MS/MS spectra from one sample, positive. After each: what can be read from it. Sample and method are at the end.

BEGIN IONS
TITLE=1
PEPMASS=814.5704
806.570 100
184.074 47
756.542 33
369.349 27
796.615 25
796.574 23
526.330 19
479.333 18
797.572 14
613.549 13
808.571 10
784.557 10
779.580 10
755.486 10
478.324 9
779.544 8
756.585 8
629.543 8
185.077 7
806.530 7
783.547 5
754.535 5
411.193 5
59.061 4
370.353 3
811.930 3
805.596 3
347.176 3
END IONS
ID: Composition C46H82NNaO7P+; not identified further. This ion alone may not settle the call. Elutes at 371 s.

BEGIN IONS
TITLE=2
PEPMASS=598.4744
598.482 100 C38H64NO4+ (precursor)
538.423 33 C35H56NO3+
369.352 30 C27H45+
170.080 4 C8H12NO3+
230.139 3 C11H20NO4+
581.465 3
147.117 2 C11H15+
161.132 2 C12H17+
175.146 2
215.181 2
273.259 1 C20H33+
563.456 1
287.275 1
243.209 1
109.103 1
189.164 1
END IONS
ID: C38H64NO4+; most likely C38H63NO4 as [M+H]+. No structure assigned. Likely class: Steroids and steroid derivatives. Elutes at 390 s.

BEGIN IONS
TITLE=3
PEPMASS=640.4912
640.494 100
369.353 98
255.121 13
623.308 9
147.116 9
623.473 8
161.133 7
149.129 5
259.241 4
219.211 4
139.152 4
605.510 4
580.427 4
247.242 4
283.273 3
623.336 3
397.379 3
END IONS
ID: By mass alone: 161.133 C12H17+, 147.116 C11H15+. Elutes at 398 s.

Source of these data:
Species: Rattus norvegicus
Method: reversed phase LC-QTOF
Time: 52 weeks of diet
Treatment: caloric restriction 40%
Genotype: low capacity runner
Material: plasma
Feeding state: Fast
Dataset: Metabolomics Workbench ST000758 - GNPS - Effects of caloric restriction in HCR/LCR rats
